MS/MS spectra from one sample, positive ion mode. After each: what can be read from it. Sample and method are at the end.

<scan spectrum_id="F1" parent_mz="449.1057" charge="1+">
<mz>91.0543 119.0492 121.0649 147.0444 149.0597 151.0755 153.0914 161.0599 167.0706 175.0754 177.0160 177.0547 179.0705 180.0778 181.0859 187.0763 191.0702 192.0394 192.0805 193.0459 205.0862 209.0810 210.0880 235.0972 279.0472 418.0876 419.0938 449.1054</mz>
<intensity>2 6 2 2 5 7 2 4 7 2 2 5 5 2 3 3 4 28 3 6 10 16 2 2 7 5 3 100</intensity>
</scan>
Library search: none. No confident formula. Neutral losses: CH2O to 419.0938. Small ions: 167.0706 C9H11O3+, 153.0914 C9H13O2+, 121.0649 C8H9O+, 91.0543 C7H7+. tR 136 s.

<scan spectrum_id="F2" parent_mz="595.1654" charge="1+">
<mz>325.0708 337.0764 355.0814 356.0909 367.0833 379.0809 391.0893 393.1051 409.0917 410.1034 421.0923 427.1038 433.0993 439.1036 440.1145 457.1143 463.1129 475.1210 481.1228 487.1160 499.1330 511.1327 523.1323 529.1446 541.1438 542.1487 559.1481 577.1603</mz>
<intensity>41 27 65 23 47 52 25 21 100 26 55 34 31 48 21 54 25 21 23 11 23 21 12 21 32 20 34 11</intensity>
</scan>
Composition C27H31O15+; not identified further. tR 137 s.

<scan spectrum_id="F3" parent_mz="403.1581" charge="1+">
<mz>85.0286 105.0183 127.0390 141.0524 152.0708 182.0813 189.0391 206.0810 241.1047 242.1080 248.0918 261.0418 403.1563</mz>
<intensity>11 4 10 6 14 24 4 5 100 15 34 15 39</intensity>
<assignment>"C4H5O2+" "C3H5O4+" "C6H7O3+" "C5H10NaO3+" "" "" "C7H9O6+" "" "C10H18NaO5+ (C6H10O5 lost)" "" "" "" "C16H28NaO10+ (precursor)"</assignment>
</scan>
Likely formula C16H28O10 ([M+Na]+, ion C16H28NaO10+). tR 138 s.

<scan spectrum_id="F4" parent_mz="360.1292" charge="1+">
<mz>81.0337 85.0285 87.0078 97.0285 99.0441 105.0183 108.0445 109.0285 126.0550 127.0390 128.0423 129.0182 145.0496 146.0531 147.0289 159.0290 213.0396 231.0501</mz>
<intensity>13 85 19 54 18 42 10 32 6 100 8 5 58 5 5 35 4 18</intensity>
<assignment>"C5H5O+" "C4H5O2+" "C3H3O3+" "C5H5O2+" "C5H7O2+" "C3H5O4+" "" "C6H5O2+" "" "C6H7O3+" "" "C5H5O4+" "C6H9O4+" "" "C5H7O5+" "C6H7O5+" "C9H9O6+ (C6H13NO3 lost)" "C9H11O7+ (C6H11NO2 lost)"</assignment>
</scan>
Likely O=C(O)CC(=O)OCC1OC(Oc2ccccc2)C(O)C(O)C1O or a close isomer (C15H18O9, [M+NH4]+). tR 131 s.
Candidates for C15H18O9 [M+NH4]+, with the chance of each: O=C(O)CC(=O)OCC1OC(Oc2ccccc2)C(O)C(O)C1O 0.72; none of these 0.28

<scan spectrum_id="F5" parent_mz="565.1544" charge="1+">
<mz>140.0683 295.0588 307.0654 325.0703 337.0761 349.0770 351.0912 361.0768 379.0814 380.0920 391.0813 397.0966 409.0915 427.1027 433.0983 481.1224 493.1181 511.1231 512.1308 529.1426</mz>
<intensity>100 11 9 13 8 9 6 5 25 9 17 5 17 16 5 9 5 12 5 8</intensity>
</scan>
Composition C26H29O14+; not identified further. This scan alone may not settle the call. Much of the strong signal is not assigned to this ion. tR 135 s.

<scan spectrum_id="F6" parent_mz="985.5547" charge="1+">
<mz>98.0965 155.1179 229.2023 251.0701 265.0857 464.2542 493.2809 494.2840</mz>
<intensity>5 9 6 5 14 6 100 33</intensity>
<assignment>"C6H12N+" "C8H15N2O+" "C11H25N4O+" "C16H11O3+" "" "C27H34N3O4+" "" ""</assignment>
</scan>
Tentative composition C56H73N8O8+. tR 132 s.

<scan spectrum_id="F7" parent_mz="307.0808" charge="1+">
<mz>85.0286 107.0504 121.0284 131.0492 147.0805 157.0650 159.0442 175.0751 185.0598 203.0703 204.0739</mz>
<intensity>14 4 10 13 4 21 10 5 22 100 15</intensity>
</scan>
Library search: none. No confident formula. Neutral losses: C6H8O6 to 131.0492. Small ions: 85.0286 C4H5O2+. tR 132 s.

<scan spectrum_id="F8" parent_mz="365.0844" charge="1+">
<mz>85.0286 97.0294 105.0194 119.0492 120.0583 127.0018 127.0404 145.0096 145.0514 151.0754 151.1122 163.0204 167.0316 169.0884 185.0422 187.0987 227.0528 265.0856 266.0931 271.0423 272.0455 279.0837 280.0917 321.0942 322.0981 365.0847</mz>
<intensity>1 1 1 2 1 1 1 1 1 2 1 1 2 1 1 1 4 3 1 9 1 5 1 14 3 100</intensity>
<assignment>"C4H5O2+" "C5H5O2+" "" "C8H7O+" "" "C5H3O4+" "" "" "" "C9H11O2+" "C10H15O+" "" "C6H8NaO4+ (C9H10O5 lost)" "" "C6H10NaO5+ (C9H8O4 lost)" "" "C8H12NaO6+ (C7H6O3 lost)" "" "" "C9H12NaO8+ (C6H6O lost)" "" "C12H16NaO6+ (C3H2O3 lost)" "" "C14H18NaO7+ (CO2 lost)" "" "C15H18NaO9+ (precursor)"</assignment>
</scan>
Tentatively O=C(O)CC(=O)OCC1OC(Oc2ccccc2)C(O)C(O)C1O or a related isomer (C15H18O9, [M+Na]+). tR 131 s.
Candidates for C15H18O9 [M+Na]+, with the chance of each: O=C(O)CC(=O)OCC1OC(Oc2ccccc2)C(O)C(O)C1O 0.67; none of these 0.33

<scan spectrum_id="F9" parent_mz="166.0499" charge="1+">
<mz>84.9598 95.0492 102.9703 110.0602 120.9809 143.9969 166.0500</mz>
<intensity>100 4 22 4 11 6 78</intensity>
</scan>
Composition C8H8NO3+; not identified further. May be an in-source fragment. Much of the strong signal is not assigned to this ion. tR 133 s.

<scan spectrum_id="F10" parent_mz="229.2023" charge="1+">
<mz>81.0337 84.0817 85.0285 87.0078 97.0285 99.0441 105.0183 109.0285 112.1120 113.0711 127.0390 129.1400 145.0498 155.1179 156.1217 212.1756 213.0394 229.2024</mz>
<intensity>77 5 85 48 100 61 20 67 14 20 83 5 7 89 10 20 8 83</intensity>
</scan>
Composition C11H25N4O+; not identified further. This scan alone may not settle the call. tR 132 s.

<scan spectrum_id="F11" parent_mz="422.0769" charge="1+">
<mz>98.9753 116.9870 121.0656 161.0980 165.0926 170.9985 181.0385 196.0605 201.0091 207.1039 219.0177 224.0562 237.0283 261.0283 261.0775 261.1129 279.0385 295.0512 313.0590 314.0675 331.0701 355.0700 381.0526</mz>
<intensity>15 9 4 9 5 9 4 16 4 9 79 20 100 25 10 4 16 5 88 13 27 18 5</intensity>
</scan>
Likely metal adduct ion. tR 134 s.

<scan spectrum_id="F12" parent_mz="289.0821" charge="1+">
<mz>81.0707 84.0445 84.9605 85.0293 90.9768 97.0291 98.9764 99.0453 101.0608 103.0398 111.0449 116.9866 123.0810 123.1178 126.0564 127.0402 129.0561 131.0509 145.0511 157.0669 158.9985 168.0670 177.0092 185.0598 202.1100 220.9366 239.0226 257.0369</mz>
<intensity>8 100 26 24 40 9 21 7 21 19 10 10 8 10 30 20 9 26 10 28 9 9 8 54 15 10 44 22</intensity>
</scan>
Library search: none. No confident formula. Small ions: 145.0511 C7H5N4+, 123.0810 C8H11O+, 97.0291 C5H5O2+, 84.0445 C4H6NO+. Commonly read as 84.0445 (glutamate or glutamine fragment), though other structures fit. tR 135 s.

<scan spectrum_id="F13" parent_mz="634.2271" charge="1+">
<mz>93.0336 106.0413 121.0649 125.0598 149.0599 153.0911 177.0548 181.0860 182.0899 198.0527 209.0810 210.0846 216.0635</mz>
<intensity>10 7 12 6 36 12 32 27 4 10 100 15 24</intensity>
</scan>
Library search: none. No confident formula. Small ions: 125.0598 C7H9O2+, 121.0649 C8H9O+, 93.0336 C6H5O+. tR 138 s.

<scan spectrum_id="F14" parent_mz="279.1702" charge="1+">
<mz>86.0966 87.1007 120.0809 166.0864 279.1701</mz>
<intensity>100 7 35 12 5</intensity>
<assignment>"C5H12N+ (C10H11NO3 lost)" "" "C8H10N+ (C7H13NO3 lost)" "C9H12NO2+ (C6H11NO lost)" "C15H23N2O3+ (precursor)"</assignment>
</scan>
Tentatively H-Leu-Phe-OH, CC(C)CC(N)C(=O)NC(Cc1ccccc1)C(=O)O or a related isomer (C15H22N2O3, [M+H]+). Class: Carboxylic acids and derivatives. tR 136 s.
Candidates for C15H22N2O3 [M+H]+, with the chance of each: H-Leu-Phe-OH, CC(C)CC(N)C(=O)NC(Cc1ccccc1)C(=O)O 0.52; H-Ile-Phe, CCC(C)C(N)C(=O)NC(Cc1ccccc1)C(=O)O 0.06; none of these 0.42

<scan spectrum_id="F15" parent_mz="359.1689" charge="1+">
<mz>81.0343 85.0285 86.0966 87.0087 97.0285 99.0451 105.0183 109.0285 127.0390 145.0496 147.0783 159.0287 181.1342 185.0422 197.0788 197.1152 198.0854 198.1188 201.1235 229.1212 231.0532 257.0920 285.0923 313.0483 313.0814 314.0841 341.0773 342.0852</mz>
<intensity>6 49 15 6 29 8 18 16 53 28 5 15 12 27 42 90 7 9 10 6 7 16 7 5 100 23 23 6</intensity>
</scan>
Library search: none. No confident formula. Neutral losses: C6H10O5 to 197.1152. Small ions: 127.0390 C6H7O3+, 109.0285 C6H5O2+, 105.0183 C3H5O4+, 97.0285 C5H5O2+, 86.0966 C5H12N+, 85.0285 C4H5O2+. Commonly read as 86.0966 (leucine or isoleucine immonium), though other structures fit. tR 137 s.

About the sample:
Organism: Zea mays with Bacillus subtilis
Mass spectrometer: Q-Exactive
Preparation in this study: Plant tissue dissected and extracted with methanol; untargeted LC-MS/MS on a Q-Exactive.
Extract: methanol
Material: corn plant tissue
Treatment: Bacillus subtilis inoculation
Study: Corn-Bacillus Interaction V
Tags: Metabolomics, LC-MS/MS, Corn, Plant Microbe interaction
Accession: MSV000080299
